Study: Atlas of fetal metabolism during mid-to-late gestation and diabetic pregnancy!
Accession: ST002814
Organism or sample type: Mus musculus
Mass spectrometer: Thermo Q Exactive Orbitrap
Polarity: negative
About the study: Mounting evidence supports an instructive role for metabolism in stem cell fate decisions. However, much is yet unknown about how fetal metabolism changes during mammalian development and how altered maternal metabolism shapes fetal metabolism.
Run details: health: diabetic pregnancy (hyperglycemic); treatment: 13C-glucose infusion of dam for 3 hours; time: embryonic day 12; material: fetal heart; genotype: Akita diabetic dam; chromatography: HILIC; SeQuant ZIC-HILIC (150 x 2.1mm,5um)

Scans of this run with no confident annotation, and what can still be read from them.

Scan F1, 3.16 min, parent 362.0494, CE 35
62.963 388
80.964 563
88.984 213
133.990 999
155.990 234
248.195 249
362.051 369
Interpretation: Reads as inorganic or metal-containing ion.

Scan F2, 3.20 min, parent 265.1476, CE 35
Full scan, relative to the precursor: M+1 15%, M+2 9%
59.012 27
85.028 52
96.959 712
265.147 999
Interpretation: Best ion formula, uncertain: C12H25O4S-. This spectrum alone may not be enough to confirm it.

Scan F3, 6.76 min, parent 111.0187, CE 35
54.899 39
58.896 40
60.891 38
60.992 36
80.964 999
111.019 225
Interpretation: Reads as inorganic or metal-containing ion. The spectrum may be mixed.

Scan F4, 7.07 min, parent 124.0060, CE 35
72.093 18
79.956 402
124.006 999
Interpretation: Reads as inorganic or metal-containing ion. A better scan would help confirm this.

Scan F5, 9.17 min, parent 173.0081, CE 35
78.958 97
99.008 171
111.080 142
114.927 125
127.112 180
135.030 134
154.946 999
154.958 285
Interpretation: Reads as inorganic or metal-containing ion. The spectrum may be mixed.

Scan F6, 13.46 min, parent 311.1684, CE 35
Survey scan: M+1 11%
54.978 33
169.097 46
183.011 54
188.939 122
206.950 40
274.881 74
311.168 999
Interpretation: C17H27O3S-; most likely C17H28O3S as [M-H]-. No structure assigned.

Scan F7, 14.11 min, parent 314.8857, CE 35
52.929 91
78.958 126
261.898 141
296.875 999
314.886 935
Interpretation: Reads as inorganic or metal-containing ion.

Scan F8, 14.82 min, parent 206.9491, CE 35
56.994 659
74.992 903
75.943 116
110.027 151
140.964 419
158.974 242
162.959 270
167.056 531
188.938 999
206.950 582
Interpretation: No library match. No formula scored well. Precursor loses H2O to 188.938, CO2 to 162.959.
